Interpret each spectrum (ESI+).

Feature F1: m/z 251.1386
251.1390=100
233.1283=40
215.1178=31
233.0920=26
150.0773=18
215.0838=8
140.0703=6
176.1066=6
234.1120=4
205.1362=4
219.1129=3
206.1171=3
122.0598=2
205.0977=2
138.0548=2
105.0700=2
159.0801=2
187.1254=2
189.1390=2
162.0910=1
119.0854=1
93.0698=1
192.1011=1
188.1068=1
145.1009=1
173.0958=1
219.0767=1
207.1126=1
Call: By mass alone: 140.0703 C7H10NO2+, 122.0598 C7H8NO+. It comes off at 2.7 min.

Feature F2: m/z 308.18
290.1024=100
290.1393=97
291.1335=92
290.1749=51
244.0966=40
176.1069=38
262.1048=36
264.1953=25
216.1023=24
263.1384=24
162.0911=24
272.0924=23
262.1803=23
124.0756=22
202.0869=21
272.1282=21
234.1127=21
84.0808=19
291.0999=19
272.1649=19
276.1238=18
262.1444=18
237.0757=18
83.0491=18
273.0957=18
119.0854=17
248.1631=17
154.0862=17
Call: By mass alone: 124.0756 C7H10NO+, 119.0854 C9H11+, 84.0808 C5H10N+, 83.0491 C5H7O+. It comes off at 2.7 min.

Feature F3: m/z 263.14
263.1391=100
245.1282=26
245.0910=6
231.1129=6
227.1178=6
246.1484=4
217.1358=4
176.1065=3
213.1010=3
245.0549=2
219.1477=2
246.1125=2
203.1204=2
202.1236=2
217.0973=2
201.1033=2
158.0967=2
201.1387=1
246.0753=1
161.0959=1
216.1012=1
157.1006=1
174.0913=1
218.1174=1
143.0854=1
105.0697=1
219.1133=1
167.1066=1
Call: By mass alone: 158.0967 C11H12N+. It comes off at 2.7 min.

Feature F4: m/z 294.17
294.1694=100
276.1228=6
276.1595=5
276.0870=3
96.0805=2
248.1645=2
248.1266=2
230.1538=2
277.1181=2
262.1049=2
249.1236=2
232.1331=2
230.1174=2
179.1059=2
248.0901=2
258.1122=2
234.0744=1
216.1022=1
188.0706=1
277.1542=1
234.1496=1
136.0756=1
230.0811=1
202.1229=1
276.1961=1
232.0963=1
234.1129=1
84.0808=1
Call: By mass alone: 136.0756 C8H10NO+, 96.0805 C6H10N+, 84.0808 C5H10N+. It comes off at 2.7 min.

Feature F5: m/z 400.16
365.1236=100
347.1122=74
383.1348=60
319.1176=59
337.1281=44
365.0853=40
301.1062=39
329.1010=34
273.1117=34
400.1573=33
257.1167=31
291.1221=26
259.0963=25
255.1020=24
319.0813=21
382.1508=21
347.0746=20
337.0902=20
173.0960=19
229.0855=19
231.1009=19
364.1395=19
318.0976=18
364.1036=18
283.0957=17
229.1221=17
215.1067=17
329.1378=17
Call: Not annotated. It comes off at 2.7 min.

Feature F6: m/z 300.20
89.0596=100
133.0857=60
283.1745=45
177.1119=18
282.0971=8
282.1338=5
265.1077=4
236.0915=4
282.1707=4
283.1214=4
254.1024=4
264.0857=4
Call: By mass alone: 89.0596 C4H9O2+. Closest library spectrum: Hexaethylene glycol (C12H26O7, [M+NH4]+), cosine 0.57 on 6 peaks; too weak to name it. It comes off at 2.8 min.

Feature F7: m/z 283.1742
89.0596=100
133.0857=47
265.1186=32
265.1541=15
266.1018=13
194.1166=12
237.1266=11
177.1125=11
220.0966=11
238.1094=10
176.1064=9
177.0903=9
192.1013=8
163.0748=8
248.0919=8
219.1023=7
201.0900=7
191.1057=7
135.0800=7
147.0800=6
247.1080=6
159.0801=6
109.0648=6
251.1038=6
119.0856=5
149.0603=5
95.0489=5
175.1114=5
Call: By mass alone: 135.0800 C9H11O+, 119.0856 C9H11+, 109.0648 C7H9O+, 95.0489 C6H7O+, 89.0596 C4H9O2+. It comes off at 2.8 min.

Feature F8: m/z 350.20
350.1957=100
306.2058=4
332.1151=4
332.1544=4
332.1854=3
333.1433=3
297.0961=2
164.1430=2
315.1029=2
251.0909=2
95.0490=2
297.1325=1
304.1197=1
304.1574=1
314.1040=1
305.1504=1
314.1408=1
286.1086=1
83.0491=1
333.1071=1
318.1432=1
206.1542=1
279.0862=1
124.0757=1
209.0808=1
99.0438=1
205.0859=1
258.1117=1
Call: By mass alone: 164.1430 C11H18N+, 124.0757 C7H10NO+, 99.0438 C5H7O2+, 95.0490 C6H7O+, 83.0491 C5H7O+. It comes off at 2.8 min.

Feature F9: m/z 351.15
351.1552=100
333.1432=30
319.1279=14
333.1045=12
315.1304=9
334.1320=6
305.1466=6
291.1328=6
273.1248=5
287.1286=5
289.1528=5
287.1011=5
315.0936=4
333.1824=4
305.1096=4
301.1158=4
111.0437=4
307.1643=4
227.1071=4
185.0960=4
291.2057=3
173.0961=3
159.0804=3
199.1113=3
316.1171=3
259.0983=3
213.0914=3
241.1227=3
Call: Likely metal adduct ion. Estimated probability 0.57. It comes off at 2.8 min.

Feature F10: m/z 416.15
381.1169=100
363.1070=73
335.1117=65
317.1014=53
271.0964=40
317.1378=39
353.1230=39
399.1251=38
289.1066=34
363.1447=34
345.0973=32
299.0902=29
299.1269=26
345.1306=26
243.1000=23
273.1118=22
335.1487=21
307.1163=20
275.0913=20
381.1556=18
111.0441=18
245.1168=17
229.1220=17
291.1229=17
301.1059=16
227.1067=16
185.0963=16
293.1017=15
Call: By mass alone: 111.0441 C6H7O2+. It comes off at 2.8 min.

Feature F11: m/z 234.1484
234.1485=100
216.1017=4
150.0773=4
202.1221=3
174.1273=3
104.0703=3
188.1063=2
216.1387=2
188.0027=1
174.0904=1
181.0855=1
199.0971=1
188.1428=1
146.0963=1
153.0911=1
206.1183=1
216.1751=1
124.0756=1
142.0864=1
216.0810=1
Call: By mass alone: 174.1273 C12H16N+, 153.0911 C9H13O2+, 146.0963 C10H12N+, 142.0864 C7H12NO2+, 124.0756 C7H10NO+, 104.0703 C4H10NO2+. It comes off at 2.8 min.

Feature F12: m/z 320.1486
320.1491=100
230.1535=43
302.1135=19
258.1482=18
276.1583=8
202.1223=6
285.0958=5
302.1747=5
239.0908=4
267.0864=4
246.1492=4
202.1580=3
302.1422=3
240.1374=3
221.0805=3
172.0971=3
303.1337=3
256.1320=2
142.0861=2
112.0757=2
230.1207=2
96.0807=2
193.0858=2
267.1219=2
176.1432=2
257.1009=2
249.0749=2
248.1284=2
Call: By mass alone: 172.0971 C8H14NO3+, 142.0861 C7H12NO2+, 112.0757 C6H10NO+, 96.0807 C6H10N+. It comes off at 2.8 min.

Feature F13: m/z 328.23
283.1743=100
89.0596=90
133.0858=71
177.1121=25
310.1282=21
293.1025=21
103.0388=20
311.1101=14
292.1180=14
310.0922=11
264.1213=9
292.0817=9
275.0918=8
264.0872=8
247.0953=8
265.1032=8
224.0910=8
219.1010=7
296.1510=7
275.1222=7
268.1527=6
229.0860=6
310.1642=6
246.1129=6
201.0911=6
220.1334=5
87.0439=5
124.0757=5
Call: By mass alone: 124.0757 C7H10NO+, 103.0388 C4H7O3+, 89.0596 C4H9O2+, 87.0439 C4H7O2+. It comes off at 2.8 min.

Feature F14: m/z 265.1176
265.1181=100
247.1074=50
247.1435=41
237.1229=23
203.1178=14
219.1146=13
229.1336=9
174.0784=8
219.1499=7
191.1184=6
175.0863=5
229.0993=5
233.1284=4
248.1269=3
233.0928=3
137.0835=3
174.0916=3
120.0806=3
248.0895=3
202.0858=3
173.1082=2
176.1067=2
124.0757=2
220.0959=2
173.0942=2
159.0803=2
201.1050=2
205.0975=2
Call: By mass alone: 120.0806 C8H10N+. It comes off at 2.9 min.

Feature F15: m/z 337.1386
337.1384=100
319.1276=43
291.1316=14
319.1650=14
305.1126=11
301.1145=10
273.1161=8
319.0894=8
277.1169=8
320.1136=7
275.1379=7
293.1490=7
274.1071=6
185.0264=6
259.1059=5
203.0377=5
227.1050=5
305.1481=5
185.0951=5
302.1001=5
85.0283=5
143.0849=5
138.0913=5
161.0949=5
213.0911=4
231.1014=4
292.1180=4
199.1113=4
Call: By mass alone: 143.0849 C11H11+, 138.0913 C8H12NO+, 85.0283 C4H5O2+. It comes off at 2.9 min.

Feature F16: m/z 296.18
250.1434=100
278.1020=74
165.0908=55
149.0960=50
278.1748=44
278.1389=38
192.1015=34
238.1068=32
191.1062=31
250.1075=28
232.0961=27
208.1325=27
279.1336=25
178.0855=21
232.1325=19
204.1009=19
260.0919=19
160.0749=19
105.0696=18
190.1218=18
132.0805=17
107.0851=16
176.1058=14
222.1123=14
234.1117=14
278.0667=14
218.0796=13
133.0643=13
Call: By mass alone: 149.0960 C10H13O+, 132.0805 C9H10N+, 107.0851 C8H11+, 105.0696 C8H9+. It comes off at 2.9 min.

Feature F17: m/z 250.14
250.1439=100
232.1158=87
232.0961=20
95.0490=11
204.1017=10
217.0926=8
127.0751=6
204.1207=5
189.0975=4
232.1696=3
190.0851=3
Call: By mass alone: 127.0751 C7H11O2+, 95.0490 C6H7O+. It comes off at 2.9 min.

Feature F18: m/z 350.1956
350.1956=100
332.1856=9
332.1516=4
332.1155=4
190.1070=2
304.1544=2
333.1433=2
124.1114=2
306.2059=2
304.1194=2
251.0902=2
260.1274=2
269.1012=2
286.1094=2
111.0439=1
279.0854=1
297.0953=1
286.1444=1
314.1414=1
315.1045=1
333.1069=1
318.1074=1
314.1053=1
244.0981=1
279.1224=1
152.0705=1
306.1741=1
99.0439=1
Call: By mass alone: 152.0705 C8H10NO2+, 124.1114 C8H14N+, 111.0439 C6H7O2+, 99.0439 C5H7O2+. It comes off at 3.0 min.

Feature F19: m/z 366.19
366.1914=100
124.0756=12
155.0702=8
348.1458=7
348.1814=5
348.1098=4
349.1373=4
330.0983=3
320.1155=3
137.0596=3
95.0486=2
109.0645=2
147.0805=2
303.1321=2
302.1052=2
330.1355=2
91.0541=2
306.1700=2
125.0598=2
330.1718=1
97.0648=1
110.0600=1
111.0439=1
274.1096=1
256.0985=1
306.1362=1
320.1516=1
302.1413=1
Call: By mass alone: 155.0702 C8H11O3+, 137.0596 C8H9O2+, 125.0598 C7H9O2+, 124.0756 C7H10NO+, 111.0439 C6H7O2+, 110.0600 C6H8NO+, 109.0645 C7H9O+, 97.0648 C6H9O+, 91.0541 C7H7+. It comes off at 3.0 min.
